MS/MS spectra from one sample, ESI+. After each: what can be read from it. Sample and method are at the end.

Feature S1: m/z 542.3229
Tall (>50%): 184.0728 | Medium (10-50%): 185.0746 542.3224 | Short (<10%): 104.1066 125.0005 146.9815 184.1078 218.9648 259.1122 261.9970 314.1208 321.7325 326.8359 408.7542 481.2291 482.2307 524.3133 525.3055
Assigned ions: 184.0728 C5H15NO4P+, 125.0005 C2H6O4P+, 104.1066 C5H14NO+. Tentatively the lipid LPC 20:5 (C28H48NO7P, [M+H]+). Estimated probability 0.61. It comes off at 8.1 min.

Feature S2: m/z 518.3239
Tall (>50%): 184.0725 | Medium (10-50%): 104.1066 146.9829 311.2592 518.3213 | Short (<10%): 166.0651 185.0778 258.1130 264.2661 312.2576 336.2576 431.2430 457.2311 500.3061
Fragment formulas: 311.2592 C19H35O3+, 184.0725 C5H15NO4P+, 104.1066 C5H14NO+. Likely the lipid LPC 18:3 (C26H48NO7P, [M+H]+). Estimated probability 0.71. It comes off at 8.1 min.

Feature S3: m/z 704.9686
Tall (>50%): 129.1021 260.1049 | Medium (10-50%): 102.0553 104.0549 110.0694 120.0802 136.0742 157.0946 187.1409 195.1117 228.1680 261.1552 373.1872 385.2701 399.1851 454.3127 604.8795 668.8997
By mass alone: 120.0802 C8H10N+, 102.0553 C4H8NO2+. It comes off at 5.9 min.

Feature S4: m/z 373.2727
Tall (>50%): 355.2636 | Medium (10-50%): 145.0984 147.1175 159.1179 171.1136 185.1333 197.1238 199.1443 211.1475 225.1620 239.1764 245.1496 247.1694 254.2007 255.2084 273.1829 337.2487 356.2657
Neutral losses: H2O to 355.2636. Fragment formulas: 355.2636 C24H35O2+, 273.1829 C18H25O2+, 185.1333 C14H17+. The ion is C24H37O3+. It comes off at 6.8 min.

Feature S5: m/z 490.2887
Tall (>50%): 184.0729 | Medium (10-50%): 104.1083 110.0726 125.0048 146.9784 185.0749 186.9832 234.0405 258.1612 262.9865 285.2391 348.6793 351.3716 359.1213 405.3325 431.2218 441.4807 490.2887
Ion formula probably C22H46NNaO7P+. It comes off at 7.8 min.

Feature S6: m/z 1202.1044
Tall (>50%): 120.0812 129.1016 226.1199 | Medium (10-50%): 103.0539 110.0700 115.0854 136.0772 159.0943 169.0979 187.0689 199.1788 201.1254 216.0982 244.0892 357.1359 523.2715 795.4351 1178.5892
By mass alone: 120.0812 C8H10N+, 115.0854 C5H11N2O+, 103.0539 C8H7+. It comes off at 6.9 min.

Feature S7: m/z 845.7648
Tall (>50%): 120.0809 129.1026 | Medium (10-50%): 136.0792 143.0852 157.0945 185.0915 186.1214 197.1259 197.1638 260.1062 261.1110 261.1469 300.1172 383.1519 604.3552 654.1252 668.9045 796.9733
By mass alone: 143.0852 C11H11+, 129.1026 C6H13N2O+, 120.0809 C8H10N+. It comes off at 5.8 min.

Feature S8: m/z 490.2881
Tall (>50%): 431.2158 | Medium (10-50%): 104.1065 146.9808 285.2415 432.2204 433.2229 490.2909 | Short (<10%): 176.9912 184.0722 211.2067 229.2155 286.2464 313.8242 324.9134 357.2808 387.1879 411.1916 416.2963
Neutral losses: C3H9N to 431.2158. Tentatively the lipid LPC 14:0 (C22H46NO7P, [M+Na]+). This scan alone may not settle the call. Estimated probability 0.68. It comes off at 7.9 min.

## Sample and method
Sample origin: Mus musculus
MS platform: maXis
Preparation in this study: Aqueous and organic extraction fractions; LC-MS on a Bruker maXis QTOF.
Study design: Control mouse dataset with aqueous (A) and organic (B) extraction fractions of numbered samples, plus chow, stool, control and QC samples. Runs are triplicate injections of each sample.
Extract: aqueous
Project: Mouse dataset
